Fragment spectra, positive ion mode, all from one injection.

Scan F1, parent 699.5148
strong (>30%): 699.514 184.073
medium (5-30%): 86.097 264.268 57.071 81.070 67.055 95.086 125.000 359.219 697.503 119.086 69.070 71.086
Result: Low-mass fragments fit 119.086 C9H11+, 95.086 C7H11+, 86.097 C5H12N+, 81.070 C6H9+, 71.086 C5H11+, 69.070 C5H9+, 67.055 C5H7+, 57.071 C4H9+. RT 229 s.

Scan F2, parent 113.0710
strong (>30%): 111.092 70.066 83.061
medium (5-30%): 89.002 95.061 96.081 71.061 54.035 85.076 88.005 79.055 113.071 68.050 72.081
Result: C5H9N2O+; most likely C5H8N2O as [M+H]+. No structure assigned. RT 232 s.
Assigned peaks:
54.035 = C3H4N+ loss of C2H5NO
68.050 = C4H6N+ loss of CH3NO
70.066 = C4H8N+ loss of HNCO
71.061 = C3H7N2+ loss of C2H2O
83.061 = C4H7N2+ loss of CH2O
85.076 = C4H9N2+ loss of CO
95.061 = C5H7N2+ loss of H2O
113.071 = C5H9N2O+ precursor
Candidates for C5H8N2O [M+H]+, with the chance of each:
2H-pyrimidin-1-ylmethanol, OCN1C=CC=NC1 (0.05)
3-(2-oxoethylamino)propanenitrile, N#CCCNCC=O (0.05)
other (0.90)

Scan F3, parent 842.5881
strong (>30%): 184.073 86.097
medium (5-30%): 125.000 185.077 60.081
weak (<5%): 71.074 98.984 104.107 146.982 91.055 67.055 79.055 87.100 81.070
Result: Tentatively the lipid PC 38:4;O2 (C46H84NO10P, [M+H]+). RT 233 s.
Assigned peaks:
60.081 = C3H10N+
86.097 = C5H12N+
125.000 = C2H6O4P+
184.073 = C5H15NO4P+

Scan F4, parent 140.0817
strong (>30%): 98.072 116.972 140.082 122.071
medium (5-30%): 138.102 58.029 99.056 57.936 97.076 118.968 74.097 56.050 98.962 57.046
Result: C6H10N3O+; most likely C6H9N3O as [M+H]+. No structure assigned. RT 234 s.
Assigned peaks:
56.050 = C3H6N+ loss of C3H4N2O
57.046 = C2H5N2+ loss of C4H5NO
58.029 = C2H4NO+ loss of C4H6N2
97.076 = C5H9N2+ loss of HNCO
98.072 = C4H8N3+ loss of C2H2O
99.056 = C4H7N2O+ loss of C2H3N
122.071 = C6H8N3+ loss of H2O
140.082 = C6H10N3O+ precursor

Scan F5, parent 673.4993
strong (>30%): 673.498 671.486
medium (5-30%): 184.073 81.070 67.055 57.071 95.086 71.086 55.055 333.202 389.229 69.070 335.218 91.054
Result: Low-mass fragments fit 95.086 C7H11+, 91.054 C7H7+, 81.070 C6H9+, 71.086 C5H11+, 69.070 C5H9+, 67.055 C5H7+, 57.071 C4H9+, 55.055 C4H7+. Commonly read as 91.054 (benzyl or tropylium), though other structures fit. RT 235 s.

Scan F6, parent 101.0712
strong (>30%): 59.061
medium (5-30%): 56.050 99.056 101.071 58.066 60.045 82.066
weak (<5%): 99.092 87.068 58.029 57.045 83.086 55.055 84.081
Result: C4H9N2O+; most likely C4H8N2O as [M+H]+. No structure assigned. RT 235 s.
Assigned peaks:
56.050 = C3H6N+ loss of CH3NO
58.066 = C3H8N+ loss of HNCO
59.061 = C2H7N2+ loss of C2H2O
60.045 = C2H6NO+ loss of C2H3N
101.071 = C4H9N2O+ precursor

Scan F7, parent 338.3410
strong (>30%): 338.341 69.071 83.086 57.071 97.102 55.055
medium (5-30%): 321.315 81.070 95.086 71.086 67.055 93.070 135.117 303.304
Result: C22H44NO+; most likely C22H43NO as [M+H]+. No structure assigned. Class: Fatty Acyls. RT 236 s.
Assigned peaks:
55.055 = C4H7+
57.071 = C4H9+
67.055 = C5H7+
69.071 = C5H9+
71.086 = C5H11+
81.070 = C6H9+
83.086 = C6H11+
93.070 = C7H9+
95.086 = C7H11+
97.102 = C7H13+
135.117 = C10H15+
321.315 = C22H41O+ loss of NH3
338.341 = C22H44NO+ precursor

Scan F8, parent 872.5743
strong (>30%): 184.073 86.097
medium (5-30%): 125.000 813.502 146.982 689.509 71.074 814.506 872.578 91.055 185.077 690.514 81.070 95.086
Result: Precursor loses C3H9N to 813.502. Low-mass fragments fit 95.086 C7H11+, 91.055 C7H7+, 86.097 C5H12N+, 81.070 C6H9+. RT 236 s.

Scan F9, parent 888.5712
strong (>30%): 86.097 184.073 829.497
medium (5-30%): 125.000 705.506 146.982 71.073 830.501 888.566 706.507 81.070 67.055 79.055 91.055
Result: Best ion formula, uncertain: C48H84NNaO10P+. This ion alone may not settle the call. RT 237 s.
Assigned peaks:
67.055 = C5H7+
79.055 = C6H7+
81.070 = C6H9+
86.097 = C5H12N+
91.055 = C7H7+
146.982 = C2H5NaO4P+
706.507 = C43H72NaO4P+•
888.566 = C48H84NNaO10P+ precursor

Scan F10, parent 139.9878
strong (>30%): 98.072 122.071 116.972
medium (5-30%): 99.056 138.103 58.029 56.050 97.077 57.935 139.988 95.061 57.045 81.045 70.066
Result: No annotation. RT 237 s.

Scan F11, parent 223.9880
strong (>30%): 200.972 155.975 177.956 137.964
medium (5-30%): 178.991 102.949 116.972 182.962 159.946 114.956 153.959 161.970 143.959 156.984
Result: Reads as inorganic or metal-containing ion. RT 238 s.

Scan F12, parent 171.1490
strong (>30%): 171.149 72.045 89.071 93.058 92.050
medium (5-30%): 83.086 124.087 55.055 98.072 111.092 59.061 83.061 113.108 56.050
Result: C9H19N2O+; most likely C9H18N2O as [M+H]+. No structure assigned. RT 239 s.
Assigned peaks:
55.055 = C4H7+
56.050 = C3H6N+
59.061 = C2H7N2+
72.045 = C3H6NO+ loss of C6H13N
83.061 = C4H7N2+ loss of C5H12O
83.086 = C6H11+ loss of C3H8N2O
89.071 = C3H9N2O+ loss of C6H10
92.050 = C6H6N+ loss of C3H13NO
93.058 = C6H7N+•
111.092 = C6H11N2+ loss of C3H8O
113.108 = C6H13N2+ loss of C3H6O
Candidates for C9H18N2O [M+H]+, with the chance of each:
3-Cyclohexyl-1,1-dimethylurea, CN(C)C(=O)NC1CCCCC1 (0.35)
other (0.65)

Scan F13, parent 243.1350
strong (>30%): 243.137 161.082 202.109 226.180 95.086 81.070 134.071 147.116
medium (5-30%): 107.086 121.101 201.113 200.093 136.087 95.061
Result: Best ion formula, uncertain: C12H15N6+. This ion alone may not settle the call. RT 240 s.
Assigned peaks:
81.070 = C6H9+
95.061 = C5H7N2+
95.086 = C7H11+
107.086 = C8H11+
134.071 = C7H8N3+
136.087 = C7H10N3+
161.082 = C8H9N4+ loss of C4H6N2
200.093 = C10H10N5+ loss of C2H5N
201.113 = C11H13N4+ loss of CH2N2
202.109 = C10H12N5+ loss of C2H3N
243.137 = C12H15N6+ precursor

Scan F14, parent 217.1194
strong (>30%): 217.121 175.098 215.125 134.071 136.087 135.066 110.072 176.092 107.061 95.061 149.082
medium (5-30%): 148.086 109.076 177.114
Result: Best ion formula, uncertain: C10H13N6+. RT 240 s.
Assigned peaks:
95.061 = C5H7N2+
107.061 = C6H7N2+
109.076 = C6H9N2+
110.072 = C5H8N3+
134.071 = C7H8N3+ loss of C3H5N3
135.066 = C6H7N4+ loss of C4H6N2
136.087 = C7H10N3+ loss of C3H3N3
148.086 = C8H10N3+ loss of C2H3N3
149.082 = C7H9N4+ loss of C3H4N2
175.098 = C9H11N4+ loss of CH2N2
217.121 = C10H13N6+ precursor

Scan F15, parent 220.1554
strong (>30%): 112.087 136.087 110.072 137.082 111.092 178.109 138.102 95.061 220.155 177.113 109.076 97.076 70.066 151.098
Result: Precursor loses C3H6 to 178.109. Formula candidates: C11H18N5+ 0.86. Assuming C11H18N5+: assigned ions: 178.109 C8H12N5+, 151.098 C7H11N4+, 138.102 C7H12N3+, 137.082 C6H9N4+, 136.087 C7H10N3+, 112.087 C5H10N3+, 111.092 C6H11N2+, 110.072 C5H8N3+, 109.076 C6H9N2+, 97.076 C5H9N2+, 95.061 C5H7N2+, 70.066 C4H8N+. RT 240 s.

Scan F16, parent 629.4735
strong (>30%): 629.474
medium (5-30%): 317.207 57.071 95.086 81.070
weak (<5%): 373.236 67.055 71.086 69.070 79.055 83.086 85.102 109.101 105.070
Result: Best ion formula, uncertain: C37H66NaO6+. Class: Glycerolipids. RT 241 s.
Assigned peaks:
57.071 = C4H9+
67.055 = C5H7+
69.070 = C5H9+
71.086 = C5H11+
79.055 = C6H7+
81.070 = C6H9+
83.086 = C6H11+
85.102 = C6H13+
95.086 = C7H11+
105.070 = C8H9+
109.101 = C8H13+
373.236 = C21H34NaO4+
629.474 = C37H66NaO6+ precursor

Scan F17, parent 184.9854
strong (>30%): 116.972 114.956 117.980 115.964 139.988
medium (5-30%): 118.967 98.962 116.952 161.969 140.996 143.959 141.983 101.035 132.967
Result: Reads as inorganic or metal-containing ion. RT 242 s.

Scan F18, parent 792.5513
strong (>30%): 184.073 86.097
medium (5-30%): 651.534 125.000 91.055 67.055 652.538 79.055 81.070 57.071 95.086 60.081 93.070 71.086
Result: Best ion formula, uncertain: C45H79NO8P+. Class: Glycerophospholipids. RT 243 s.
Assigned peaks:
57.071 = C4H9+
60.081 = C3H10N+
67.055 = C5H7+
71.086 = C5H11+
79.055 = C6H7+
81.070 = C6H9+
86.097 = C5H12N+
91.055 = C7H7+
93.070 = C7H9+
95.086 = C7H11+
125.000 = C2H6O4P+
184.073 = C5H15NO4P+

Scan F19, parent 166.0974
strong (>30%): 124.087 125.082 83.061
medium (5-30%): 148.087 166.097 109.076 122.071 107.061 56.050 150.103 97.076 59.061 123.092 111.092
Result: C8H12N3O+; most likely C8H11N3O as [M+H]+. No structure assigned. RT 243 s.
Assigned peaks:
56.050 = C3H6N+
59.061 = C2H7N2+
83.061 = C4H7N2+ loss of C4H5NO
97.076 = C5H9N2+ loss of C3H3NO
107.061 = C6H7N2+ loss of C2H5NO
109.076 = C6H9N2+ loss of C2H3NO
111.092 = C6H11N2+ loss of C2HNO
122.071 = C6H8N3+ loss of C2H4O
123.092 = C7H11N2+ loss of HNCO
124.087 = C6H10N3+ loss of C2H2O
148.087 = C8H10N3+ loss of H2O
166.097 = C8H12N3O+ precursor
Candidates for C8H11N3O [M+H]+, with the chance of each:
N-(2,5-dimethylpyrimidin-4-yl)acetamide, CC(=O)Nc1nc(C)ncc1C (in silico) (0.09)
CC(=O)Nc1cnc(C)nc1C (in silico) (0.04)
CC(=O)Nc1nc(C)cnc1C (in silico) (0.04)
other (0.83)

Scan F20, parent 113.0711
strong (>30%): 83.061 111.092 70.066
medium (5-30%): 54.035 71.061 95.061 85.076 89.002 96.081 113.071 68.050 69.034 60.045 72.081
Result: C5H9N2O+; most likely C5H8N2O as [M+H]+. No structure assigned. RT 243 s.
Assigned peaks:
54.035 = C3H4N+ loss of C2H5NO
60.045 = C2H6NO+ loss of C3H3N
68.050 = C4H6N+ loss of CH3NO
69.034 = C4H5O+ loss of CH4N2
70.066 = C4H8N+ loss of HNCO
71.061 = C3H7N2+ loss of C2H2O
83.061 = C4H7N2+ loss of CH2O
85.076 = C4H9N2+ loss of CO
95.061 = C5H7N2+ loss of H2O
113.071 = C5H9N2O+ precursor
Candidates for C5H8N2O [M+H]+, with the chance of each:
2H-pyrimidin-1-ylmethanol, OCN1C=CC=NC1 (0.05)
3-(2-oxoethylamino)propanenitrile, N#CCCNCC=O (0.05)
other (0.90)

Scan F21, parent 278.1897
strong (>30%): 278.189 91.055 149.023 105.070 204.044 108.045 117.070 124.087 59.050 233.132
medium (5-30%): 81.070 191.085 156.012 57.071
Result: Precursor loses C2H7N to 233.132. Low-mass fragments fit 117.070 C9H9+, 105.070 C8H9+, 91.055 C7H7+, 81.070 C6H9+, 59.050 C3H7O+, 57.071 C4H9+. Commonly read as 91.055 (benzyl or tropylium), though other structures fit. RT 244 s.

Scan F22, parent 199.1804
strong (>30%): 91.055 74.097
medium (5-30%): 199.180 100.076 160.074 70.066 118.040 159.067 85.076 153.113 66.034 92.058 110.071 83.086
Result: Best ion formula, uncertain: C11H23N2O+. This ion alone may not settle the call. RT 244 s.
Assigned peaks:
66.034 = C4H4N+
70.066 = C4H8N+
74.097 = C4H12N+
83.086 = C6H11+
85.076 = C4H9N2+
91.055 = C7H7+
100.076 = C5H10NO+ loss of C6H13N
199.180 = C11H23N2O+ precursor

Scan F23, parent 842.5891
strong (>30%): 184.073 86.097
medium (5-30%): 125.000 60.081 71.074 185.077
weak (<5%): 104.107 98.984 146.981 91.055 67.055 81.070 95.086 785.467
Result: Tentatively the lipid PC 38:4;O2 (C46H84NO10P, [M+H]+). RT 244 s.
Assigned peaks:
60.081 = C3H10N+
86.097 = C5H12N+
104.107 = C5H14NO+
125.000 = C2H6O4P+
184.073 = C5H15NO4P+

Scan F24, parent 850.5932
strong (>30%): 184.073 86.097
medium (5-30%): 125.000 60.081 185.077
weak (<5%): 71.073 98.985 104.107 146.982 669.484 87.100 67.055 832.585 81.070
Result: Tentatively the lipid PC 40:6;O (C48H84NO9P, [M+H]+). RT 245 s.
Assigned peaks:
60.081 = C3H10N+
86.097 = C5H12N+
125.000 = C2H6O4P+
184.073 = C5H15NO4P+

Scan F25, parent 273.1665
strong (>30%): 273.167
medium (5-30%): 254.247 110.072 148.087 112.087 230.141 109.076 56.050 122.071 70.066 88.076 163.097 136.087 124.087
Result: Low-mass fragments fit 148.087 C8H10N3+, 136.087 C7H10N3+, 124.087 C6H10N3+, 122.071 C6H8N3+, 112.087 C5H10N3+, 110.072 C5H8N3+, 70.066 C4H8N+, 56.050 C3H6N+. Commonly read as 110.072 (histidine immonium), 70.066 (proline immonium), though other structures fit. RT 246 s.

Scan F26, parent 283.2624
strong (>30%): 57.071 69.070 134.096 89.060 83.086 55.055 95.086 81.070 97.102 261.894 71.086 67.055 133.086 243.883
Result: The ion is C18H35O2+. RT 246 s.
Assigned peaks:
55.055 = C4H7+
57.071 = C4H9+
67.055 = C5H7+
69.070 = C5H9+
71.086 = C5H11+
81.070 = C6H9+
83.086 = C6H11+
95.086 = C7H11+
97.102 = C7H13+

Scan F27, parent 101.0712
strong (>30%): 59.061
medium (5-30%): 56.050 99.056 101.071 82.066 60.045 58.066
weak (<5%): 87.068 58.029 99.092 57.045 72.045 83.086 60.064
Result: C4H9N2O+; most likely C4H8N2O as [M+H]+. No structure assigned. RT 246 s.
Assigned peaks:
56.050 = C3H6N+ loss of CH3NO
58.029 = C2H4NO+ loss of C2H5N
58.066 = C3H8N+ loss of HNCO
59.061 = C2H7N2+ loss of C2H2O
60.045 = C2H6NO+ loss of C2H3N
101.071 = C4H9N2O+ precursor

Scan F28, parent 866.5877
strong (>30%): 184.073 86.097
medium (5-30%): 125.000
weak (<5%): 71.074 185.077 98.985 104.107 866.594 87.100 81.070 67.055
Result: Tentatively the lipid PC 40:6;O2 (C48H84NO10P, [M+H]+). RT 248 s.
Assigned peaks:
86.097 = C5H12N+
98.985 = H4O4P+
125.000 = C2H6O4P+
184.073 = C5H15NO4P+
866.594 = C48H85NO10P+ precursor

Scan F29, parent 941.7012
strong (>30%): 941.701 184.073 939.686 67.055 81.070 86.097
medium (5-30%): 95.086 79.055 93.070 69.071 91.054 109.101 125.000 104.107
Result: Low-mass fragments fit 109.101 C8H13+, 104.107 C5H14NO+, 95.086 C7H11+, 93.070 C7H9+, 91.054 C7H7+, 86.097 C5H12N+, 81.070 C6H9+, 79.055 C6H7+, 69.071 C5H9+, 67.055 C5H7+. Commonly read as 104.107 (choline), 91.054 (benzyl or tropylium), though other structures fit. RT 248 s.

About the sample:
MS platform: Q Exactive
Sample: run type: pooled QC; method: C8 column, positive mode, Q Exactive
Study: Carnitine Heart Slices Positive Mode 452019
